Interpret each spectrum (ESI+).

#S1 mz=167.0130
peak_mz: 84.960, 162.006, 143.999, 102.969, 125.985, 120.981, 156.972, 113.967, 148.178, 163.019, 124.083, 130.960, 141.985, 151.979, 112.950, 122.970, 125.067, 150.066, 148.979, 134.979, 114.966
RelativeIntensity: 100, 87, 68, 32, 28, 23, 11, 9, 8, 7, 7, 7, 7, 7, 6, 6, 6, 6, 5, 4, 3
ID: Likely manganese adduct ion: MnC6H10NO+. Confidence 0.63. Retention 896 s.

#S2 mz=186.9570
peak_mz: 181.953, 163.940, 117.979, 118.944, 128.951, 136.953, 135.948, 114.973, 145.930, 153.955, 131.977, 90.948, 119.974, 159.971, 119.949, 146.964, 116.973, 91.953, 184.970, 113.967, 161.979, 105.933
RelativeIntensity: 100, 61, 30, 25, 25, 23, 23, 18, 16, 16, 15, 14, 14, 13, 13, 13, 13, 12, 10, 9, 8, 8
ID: Likely inorganic or metal-containing ion. Confidence 0.80. Retention 900 s.

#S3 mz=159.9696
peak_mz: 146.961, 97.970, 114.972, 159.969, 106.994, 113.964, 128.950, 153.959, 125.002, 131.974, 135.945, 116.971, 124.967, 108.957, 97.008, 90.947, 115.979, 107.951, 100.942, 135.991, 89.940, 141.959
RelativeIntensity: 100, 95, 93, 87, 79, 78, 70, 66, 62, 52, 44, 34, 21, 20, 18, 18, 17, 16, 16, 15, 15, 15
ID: Likely inorganic or metal-containing ion. Confidence 0.80. Retention 897 s.

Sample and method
Sample origin: Citrus sinensis
Mass spectrometer: maXis 4G
Preparation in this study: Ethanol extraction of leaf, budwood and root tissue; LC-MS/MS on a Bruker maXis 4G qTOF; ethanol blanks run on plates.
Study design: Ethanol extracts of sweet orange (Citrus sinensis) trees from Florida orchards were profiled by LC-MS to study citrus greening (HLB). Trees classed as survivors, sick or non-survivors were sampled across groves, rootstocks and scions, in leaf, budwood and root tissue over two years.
Sample: extract: ethanol; material: Leaf; disease rating: 3; genotype: rootstock Swingle; setting: orchard grove; strain: Valencia scion
Title: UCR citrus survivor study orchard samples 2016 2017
